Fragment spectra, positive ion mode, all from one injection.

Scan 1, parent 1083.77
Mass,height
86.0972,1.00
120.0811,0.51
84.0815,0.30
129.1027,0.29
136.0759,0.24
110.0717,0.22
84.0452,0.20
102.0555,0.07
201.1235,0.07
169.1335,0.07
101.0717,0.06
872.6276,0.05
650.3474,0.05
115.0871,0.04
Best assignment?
By mass alone: 136.0759 C8H10NO+, 110.0717 C5H8N3+, 102.0555 C4H8NO2+, 101.0717 C4H9N2O+, 86.0972 C5H12N+, 84.0815 C5H10N+, 84.0452 C4H6NO+. Possible markers: 136.0759 (tyrosine immonium), 110.0717 (histidine immonium), 86.0972 (leucine or isoleucine immonium). No formula scored well. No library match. Elutes at 10.3 min.

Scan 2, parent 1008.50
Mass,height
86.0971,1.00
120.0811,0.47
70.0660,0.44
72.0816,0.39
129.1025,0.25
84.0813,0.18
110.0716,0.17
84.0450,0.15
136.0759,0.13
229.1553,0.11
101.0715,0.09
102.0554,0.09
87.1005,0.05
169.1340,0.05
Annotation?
By mass alone: 110.0716 C5H8N3+, 102.0554 C4H8NO2+, 101.0715 C4H9N2O+, 86.0971 C5H12N+, 84.0813 C5H10N+, 84.0450 C4H6NO+, 72.0816 C4H10N+, 70.0660 C4H8N+. Possible markers: 110.0716 (histidine immonium), 86.0971 (leucine or isoleucine immonium), 84.0813 (lysine or pipecolate immonium). No formula scored well. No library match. Elutes at 10.3 min.

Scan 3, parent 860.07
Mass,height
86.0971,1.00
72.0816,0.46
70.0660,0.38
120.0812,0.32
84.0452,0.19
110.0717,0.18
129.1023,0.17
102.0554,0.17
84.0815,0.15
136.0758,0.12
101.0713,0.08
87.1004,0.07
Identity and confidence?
By mass alone: 110.0717 C5H8N3+, 102.0554 C4H8NO2+, 101.0713 C4H9N2O+, 86.0971 C5H12N+, 84.0815 C5H10N+, 84.0452 C4H6NO+, 72.0816 C4H10N+, 70.0660 C4H8N+. Possible markers: 110.0717 (histidine immonium), 86.0971 (leucine or isoleucine immonium), 84.0452 (glutamate or glutamine fragment). No formula scored well. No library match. Elutes at 10.3 min.

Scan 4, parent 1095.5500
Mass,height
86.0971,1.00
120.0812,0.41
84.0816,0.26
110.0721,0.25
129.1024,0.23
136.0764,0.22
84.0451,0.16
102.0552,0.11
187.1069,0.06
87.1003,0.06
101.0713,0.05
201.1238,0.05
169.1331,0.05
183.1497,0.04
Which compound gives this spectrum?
By mass alone: 136.0764 C8H10NO+, 102.0552 C4H8NO2+, 101.0713 C4H9N2O+, 86.0971 C5H12N+, 84.0816 C5H10N+, 84.0451 C4H6NO+. Possible markers: 136.0764 (tyrosine immonium), 86.0971 (leucine or isoleucine immonium), 84.0816 (lysine or pipecolate immonium). No formula scored well. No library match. Elutes at 10.3 min.

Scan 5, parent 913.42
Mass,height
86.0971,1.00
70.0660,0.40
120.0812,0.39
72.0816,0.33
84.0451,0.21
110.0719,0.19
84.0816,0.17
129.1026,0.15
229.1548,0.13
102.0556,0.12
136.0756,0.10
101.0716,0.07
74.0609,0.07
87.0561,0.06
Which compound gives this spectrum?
By mass alone: 102.0556 C4H8NO2+, 101.0716 C4H9N2O+, 87.0561 C3H7N2O+, 86.0971 C5H12N+, 84.0816 C5H10N+, 84.0451 C4H6NO+, 74.0609 C3H8NO+, 72.0816 C4H10N+, 70.0660 C4H8N+. Possible markers: 84.0816 (lysine or pipecolate immonium), 84.0451 (glutamate or glutamine fragment), 70.0660 (proline immonium). No formula scored well. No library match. Elutes at 10.3 min.

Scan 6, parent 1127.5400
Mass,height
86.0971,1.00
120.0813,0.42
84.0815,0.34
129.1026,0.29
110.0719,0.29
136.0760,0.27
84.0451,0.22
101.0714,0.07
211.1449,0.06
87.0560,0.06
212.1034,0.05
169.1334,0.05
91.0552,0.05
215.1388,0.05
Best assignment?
By mass alone: 136.0760 C8H10NO+, 101.0714 C4H9N2O+, 91.0552 C7H7+, 87.0560 C3H7N2O+, 86.0971 C5H12N+, 84.0815 C5H10N+, 84.0451 C4H6NO+. Possible markers: 136.0760 (tyrosine immonium), 86.0971 (leucine or isoleucine immonium), 84.0815 (lysine or pipecolate immonium). No formula scored well. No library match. Elutes at 10.3 min.

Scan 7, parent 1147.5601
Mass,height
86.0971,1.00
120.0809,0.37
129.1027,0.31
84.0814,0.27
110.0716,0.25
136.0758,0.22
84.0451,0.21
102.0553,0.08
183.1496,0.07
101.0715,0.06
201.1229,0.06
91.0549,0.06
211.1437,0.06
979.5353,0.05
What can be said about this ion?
By mass alone: 110.0716 C5H8N3+, 102.0553 C4H8NO2+, 101.0715 C4H9N2O+, 91.0549 C7H7+, 86.0971 C5H12N+, 84.0814 C5H10N+, 84.0451 C4H6NO+. Possible markers: 110.0716 (histidine immonium), 86.0971 (leucine or isoleucine immonium), 84.0814 (lysine or pipecolate immonium). No formula scored well. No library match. Elutes at 10.3 min.

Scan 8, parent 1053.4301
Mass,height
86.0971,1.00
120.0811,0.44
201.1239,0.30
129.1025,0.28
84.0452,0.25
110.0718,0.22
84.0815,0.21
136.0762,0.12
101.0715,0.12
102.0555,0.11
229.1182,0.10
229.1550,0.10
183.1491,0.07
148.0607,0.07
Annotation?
By mass alone: 136.0762 C8H10NO+, 102.0555 C4H8NO2+, 101.0715 C4H9N2O+, 86.0971 C5H12N+, 84.0815 C5H10N+, 84.0452 C4H6NO+. Possible markers: 84.0815 (lysine or pipecolate immonium), 84.0452 (glutamate or glutamine fragment). No formula scored well. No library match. Elutes at 10.3 min.

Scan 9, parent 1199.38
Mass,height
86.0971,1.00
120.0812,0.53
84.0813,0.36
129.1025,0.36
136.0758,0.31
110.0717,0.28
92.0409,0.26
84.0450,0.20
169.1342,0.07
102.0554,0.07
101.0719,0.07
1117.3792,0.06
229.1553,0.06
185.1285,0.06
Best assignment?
By mass alone: 169.1342 C9H17N2O+, 110.0717 C5H8N3+, 102.0554 C4H8NO2+, 101.0719 C4H9N2O+, 86.0971 C5H12N+, 84.0813 C5H10N+, 84.0450 C4H6NO+. Possible markers: 110.0717 (histidine immonium), 86.0971 (leucine or isoleucine immonium), 84.0813 (lysine or pipecolate immonium). No formula scored well. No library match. Elutes at 10.4 min.

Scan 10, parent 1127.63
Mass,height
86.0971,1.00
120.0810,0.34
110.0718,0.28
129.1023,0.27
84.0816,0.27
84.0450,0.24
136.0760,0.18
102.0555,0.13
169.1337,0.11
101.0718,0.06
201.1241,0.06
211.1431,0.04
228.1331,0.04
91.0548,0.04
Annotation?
By mass alone: 136.0760 C8H10NO+, 102.0555 C4H8NO2+, 101.0718 C4H9N2O+, 86.0971 C5H12N+, 84.0816 C5H10N+, 84.0450 C4H6NO+. Possible markers: 136.0760 (tyrosine immonium), 86.0971 (leucine or isoleucine immonium), 84.0816 (lysine or pipecolate immonium). No formula scored well. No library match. Elutes at 10.3 min.

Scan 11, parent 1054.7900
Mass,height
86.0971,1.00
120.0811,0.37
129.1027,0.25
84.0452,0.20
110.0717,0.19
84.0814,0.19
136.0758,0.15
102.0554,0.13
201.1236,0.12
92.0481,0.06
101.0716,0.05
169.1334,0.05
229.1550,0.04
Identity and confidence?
By mass alone: 110.0717 C5H8N3+, 102.0554 C4H8NO2+, 86.0971 C5H12N+, 84.0814 C5H10N+, 84.0452 C4H6NO+. Possible markers: 110.0717 (histidine immonium), 86.0971 (leucine or isoleucine immonium), 84.0814 (lysine or pipecolate immonium). No formula scored well. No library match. Elutes at 10.4 min.

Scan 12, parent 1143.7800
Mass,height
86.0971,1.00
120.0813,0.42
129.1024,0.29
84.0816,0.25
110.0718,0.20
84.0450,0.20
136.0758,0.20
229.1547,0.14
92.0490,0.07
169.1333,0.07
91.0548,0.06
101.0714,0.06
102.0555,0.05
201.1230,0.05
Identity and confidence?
By mass alone: 102.0555 C4H8NO2+, 101.0714 C4H9N2O+, 92.0490 C6H6N+, 91.0548 C7H7+, 86.0971 C5H12N+, 84.0816 C5H10N+, 84.0450 C4H6NO+. Possible markers: 86.0971 (leucine or isoleucine immonium), 84.0816 (lysine or pipecolate immonium), 84.0450 (glutamate or glutamine fragment). No formula scored well. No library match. Elutes at 10.4 min.

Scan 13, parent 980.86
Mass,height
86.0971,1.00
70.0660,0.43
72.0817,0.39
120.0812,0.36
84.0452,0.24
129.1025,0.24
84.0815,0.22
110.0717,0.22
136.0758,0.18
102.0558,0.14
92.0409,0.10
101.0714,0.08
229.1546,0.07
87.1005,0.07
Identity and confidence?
By mass alone: 110.0717 C5H8N3+, 102.0558 C4H8NO2+, 101.0714 C4H9N2O+, 86.0971 C5H12N+, 84.0815 C5H10N+, 84.0452 C4H6NO+, 72.0817 C4H10N+, 70.0660 C4H8N+. Possible markers: 110.0717 (histidine immonium), 86.0971 (leucine or isoleucine immonium), 84.0815 (lysine or pipecolate immonium). No formula scored well. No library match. Elutes at 10.3 min.

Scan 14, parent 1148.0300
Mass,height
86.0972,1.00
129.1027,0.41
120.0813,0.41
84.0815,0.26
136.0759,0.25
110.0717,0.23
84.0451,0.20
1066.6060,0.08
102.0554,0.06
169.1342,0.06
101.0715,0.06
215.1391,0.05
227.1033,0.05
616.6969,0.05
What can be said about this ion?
By mass alone: 169.1342 C9H17N2O+, 110.0717 C5H8N3+, 102.0554 C4H8NO2+, 101.0715 C4H9N2O+, 86.0972 C5H12N+, 84.0815 C5H10N+, 84.0451 C4H6NO+. Possible markers: 110.0717 (histidine immonium), 86.0972 (leucine or isoleucine immonium), 84.0815 (lysine or pipecolate immonium). No formula scored well. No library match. Elutes at 10.4 min.

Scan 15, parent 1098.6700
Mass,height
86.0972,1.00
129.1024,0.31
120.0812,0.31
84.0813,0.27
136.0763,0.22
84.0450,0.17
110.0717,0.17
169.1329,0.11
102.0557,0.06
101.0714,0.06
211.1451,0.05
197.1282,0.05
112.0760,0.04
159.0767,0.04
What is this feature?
By mass alone: 136.0763 C8H10NO+, 110.0717 C5H8N3+, 102.0557 C4H8NO2+, 101.0714 C4H9N2O+, 86.0972 C5H12N+, 84.0813 C5H10N+, 84.0450 C4H6NO+. Possible markers: 136.0763 (tyrosine immonium), 110.0717 (histidine immonium), 86.0972 (leucine or isoleucine immonium). No formula scored well. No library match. Elutes at 10.3 min.

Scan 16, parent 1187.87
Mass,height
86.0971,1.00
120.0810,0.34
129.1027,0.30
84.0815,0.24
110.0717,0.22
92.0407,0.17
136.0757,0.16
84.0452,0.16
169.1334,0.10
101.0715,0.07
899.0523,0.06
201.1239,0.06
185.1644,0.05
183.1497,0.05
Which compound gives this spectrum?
By mass alone: 110.0717 C5H8N3+, 101.0715 C4H9N2O+, 86.0971 C5H12N+, 84.0815 C5H10N+, 84.0452 C4H6NO+. Possible markers: 110.0717 (histidine immonium), 86.0971 (leucine or isoleucine immonium), 84.0815 (lysine or pipecolate immonium). No formula scored well. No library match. Elutes at 10.3 min.

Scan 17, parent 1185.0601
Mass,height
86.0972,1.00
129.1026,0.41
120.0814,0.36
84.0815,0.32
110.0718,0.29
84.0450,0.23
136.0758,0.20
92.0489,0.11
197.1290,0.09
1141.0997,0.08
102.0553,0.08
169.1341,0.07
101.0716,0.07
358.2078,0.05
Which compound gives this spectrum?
By mass alone: 169.1341 C9H17N2O+, 102.0553 C4H8NO2+, 101.0716 C4H9N2O+, 86.0972 C5H12N+, 84.0815 C5H10N+, 84.0450 C4H6NO+. Possible markers: 86.0972 (leucine or isoleucine immonium), 84.0815 (lysine or pipecolate immonium), 84.0450 (glutamate or glutamine fragment). No formula scored well. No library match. Elutes at 10.4 min.

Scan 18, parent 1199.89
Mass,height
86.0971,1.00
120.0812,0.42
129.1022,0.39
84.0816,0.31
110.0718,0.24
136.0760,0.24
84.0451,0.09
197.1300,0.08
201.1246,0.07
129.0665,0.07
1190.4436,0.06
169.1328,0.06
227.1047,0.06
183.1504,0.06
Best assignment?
By mass alone: 136.0760 C8H10NO+, 129.0665 C5H9N2O2+, 86.0971 C5H12N+, 84.0816 C5H10N+, 84.0451 C4H6NO+. Possible markers: 136.0760 (tyrosine immonium), 86.0971 (leucine or isoleucine immonium), 84.0816 (lysine or pipecolate immonium). No formula scored well. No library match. Elutes at 10.4 min.

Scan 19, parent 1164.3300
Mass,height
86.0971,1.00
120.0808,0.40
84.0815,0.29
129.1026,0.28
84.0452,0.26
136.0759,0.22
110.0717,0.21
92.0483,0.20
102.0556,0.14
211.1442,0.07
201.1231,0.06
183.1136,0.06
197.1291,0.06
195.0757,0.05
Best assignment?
By mass alone: 136.0759 C8H10NO+, 110.0717 C5H8N3+, 102.0556 C4H8NO2+, 86.0971 C5H12N+, 84.0815 C5H10N+, 84.0452 C4H6NO+. Possible markers: 136.0759 (tyrosine immonium), 110.0717 (histidine immonium), 86.0971 (leucine or isoleucine immonium). No formula scored well. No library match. Elutes at 10.3 min.

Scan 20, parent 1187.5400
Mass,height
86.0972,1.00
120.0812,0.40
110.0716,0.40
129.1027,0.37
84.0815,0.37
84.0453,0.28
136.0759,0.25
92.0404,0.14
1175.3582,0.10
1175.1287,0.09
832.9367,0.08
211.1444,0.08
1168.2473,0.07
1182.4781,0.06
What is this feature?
By mass alone: 110.0716 C5H8N3+, 86.0972 C5H12N+, 84.0815 C5H10N+, 84.0453 C4H6NO+. Possible markers: 110.0716 (histidine immonium), 86.0972 (leucine or isoleucine immonium), 84.0815 (lysine or pipecolate immonium). No formula scored well. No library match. Elutes at 10.4 min.

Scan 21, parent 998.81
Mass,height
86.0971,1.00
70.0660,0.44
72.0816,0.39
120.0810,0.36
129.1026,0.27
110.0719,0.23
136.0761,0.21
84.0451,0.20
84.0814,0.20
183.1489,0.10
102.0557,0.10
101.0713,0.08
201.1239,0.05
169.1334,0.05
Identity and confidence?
By mass alone: 136.0761 C8H10NO+, 102.0557 C4H8NO2+, 101.0713 C4H9N2O+, 86.0971 C5H12N+, 84.0814 C5H10N+, 84.0451 C4H6NO+, 72.0816 C4H10N+, 70.0660 C4H8N+. Possible markers: 136.0761 (tyrosine immonium), 86.0971 (leucine or isoleucine immonium), 84.0814 (lysine or pipecolate immonium). No formula scored well. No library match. Elutes at 10.4 min.

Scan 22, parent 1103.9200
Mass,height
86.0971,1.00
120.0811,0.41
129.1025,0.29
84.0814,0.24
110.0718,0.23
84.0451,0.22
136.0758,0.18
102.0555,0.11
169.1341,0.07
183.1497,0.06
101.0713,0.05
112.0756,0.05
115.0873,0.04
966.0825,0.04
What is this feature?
By mass alone: 169.1341 C9H17N2O+, 102.0555 C4H8NO2+, 101.0713 C4H9N2O+, 86.0971 C5H12N+, 84.0814 C5H10N+, 84.0451 C4H6NO+. Possible markers: 84.0814 (lysine or pipecolate immonium), 84.0451 (glutamate or glutamine fragment). No formula scored well. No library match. Elutes at 10.4 min.

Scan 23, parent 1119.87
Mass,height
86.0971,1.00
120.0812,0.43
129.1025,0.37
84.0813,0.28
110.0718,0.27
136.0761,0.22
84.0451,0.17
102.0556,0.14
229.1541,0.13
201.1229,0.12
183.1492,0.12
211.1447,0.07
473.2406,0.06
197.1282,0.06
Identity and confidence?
By mass alone: 136.0761 C8H10NO+, 102.0556 C4H8NO2+, 86.0971 C5H12N+, 84.0813 C5H10N+, 84.0451 C4H6NO+. Possible markers: 136.0761 (tyrosine immonium), 86.0971 (leucine or isoleucine immonium), 84.0813 (lysine or pipecolate immonium). No formula scored well. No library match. Elutes at 10.3 min.

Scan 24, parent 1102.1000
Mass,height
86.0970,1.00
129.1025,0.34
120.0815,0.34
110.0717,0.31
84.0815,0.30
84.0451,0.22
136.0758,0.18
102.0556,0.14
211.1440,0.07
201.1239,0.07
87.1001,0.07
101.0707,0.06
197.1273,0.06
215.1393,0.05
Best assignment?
By mass alone: 110.0717 C5H8N3+, 102.0556 C4H8NO2+, 101.0707 C4H9N2O+, 86.0970 C5H12N+, 84.0815 C5H10N+, 84.0451 C4H6NO+. Possible markers: 110.0717 (histidine immonium), 84.0815 (lysine or pipecolate immonium), 84.0451 (glutamate or glutamine fragment). No formula scored well. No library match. Elutes at 10.3 min.

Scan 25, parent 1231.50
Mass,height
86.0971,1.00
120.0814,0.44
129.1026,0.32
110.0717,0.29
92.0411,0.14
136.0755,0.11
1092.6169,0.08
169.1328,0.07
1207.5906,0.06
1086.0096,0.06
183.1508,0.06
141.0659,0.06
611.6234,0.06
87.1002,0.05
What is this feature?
By mass alone: 141.0659 C6H9N2O2+, 110.0717 C5H8N3+, 86.0971 C5H12N+. Possible markers: 110.0717 (histidine immonium), 86.0971 (leucine or isoleucine immonium). No formula scored well. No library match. Elutes at 10.3 min.

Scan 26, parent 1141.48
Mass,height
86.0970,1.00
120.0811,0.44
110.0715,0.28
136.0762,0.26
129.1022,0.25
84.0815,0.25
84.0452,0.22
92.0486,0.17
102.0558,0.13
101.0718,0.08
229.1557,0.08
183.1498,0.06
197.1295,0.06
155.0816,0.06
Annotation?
By mass alone: 136.0762 C8H10NO+, 110.0715 C5H8N3+, 102.0558 C4H8NO2+, 101.0718 C4H9N2O+, 86.0970 C5H12N+, 84.0815 C5H10N+, 84.0452 C4H6NO+. Possible markers: 136.0762 (tyrosine immonium), 110.0715 (histidine immonium), 84.0815 (lysine or pipecolate immonium). No formula scored well. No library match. Elutes at 10.3 min.

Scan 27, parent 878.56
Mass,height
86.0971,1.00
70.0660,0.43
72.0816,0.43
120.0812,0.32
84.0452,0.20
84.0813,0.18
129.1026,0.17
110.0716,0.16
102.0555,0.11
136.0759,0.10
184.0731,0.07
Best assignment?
By mass alone: 136.0759 C8H10NO+, 110.0716 C5H8N3+, 102.0555 C4H8NO2+, 86.0971 C5H12N+, 84.0813 C5H10N+, 84.0452 C4H6NO+, 72.0816 C4H10N+, 70.0660 C4H8N+. Possible markers: 110.0716 (histidine immonium), 84.0813 (lysine or pipecolate immonium), 84.0452 (glutamate or glutamine fragment). No formula scored well. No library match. Elutes at 10.3 min.

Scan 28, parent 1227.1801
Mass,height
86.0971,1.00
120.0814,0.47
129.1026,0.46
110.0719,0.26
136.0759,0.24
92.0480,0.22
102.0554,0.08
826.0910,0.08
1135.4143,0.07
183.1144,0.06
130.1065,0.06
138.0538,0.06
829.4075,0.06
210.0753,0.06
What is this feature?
By mass alone: 102.0554 C4H8NO2+, 86.0971 C5H12N+. Possible markers: 86.0971 (leucine or isoleucine immonium). No formula scored well. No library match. Elutes at 10.4 min.

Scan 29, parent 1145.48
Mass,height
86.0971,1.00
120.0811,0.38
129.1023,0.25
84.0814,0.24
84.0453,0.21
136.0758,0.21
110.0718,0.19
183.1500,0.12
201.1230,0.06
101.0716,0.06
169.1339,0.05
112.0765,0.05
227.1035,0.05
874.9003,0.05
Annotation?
By mass alone: 169.1339 C9H17N2O+, 112.0765 C6H10NO+, 101.0716 C4H9N2O+, 86.0971 C5H12N+, 84.0814 C5H10N+, 84.0453 C4H6NO+. Possible markers: 86.0971 (leucine or isoleucine immonium), 84.0814 (lysine or pipecolate immonium), 84.0453 (glutamate or glutamine fragment). No formula scored well. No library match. Elutes at 10.4 min.

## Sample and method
Organism: Nostoc punctiforme
Acquired on: Q Exactive
Preparation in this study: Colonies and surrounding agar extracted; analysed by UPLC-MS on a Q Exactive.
Strain: ATCC 29133 (PCC 73102)
Genotype: pks2 knockout
Project: Nostoc punctiforme ATCC 29133
Accession: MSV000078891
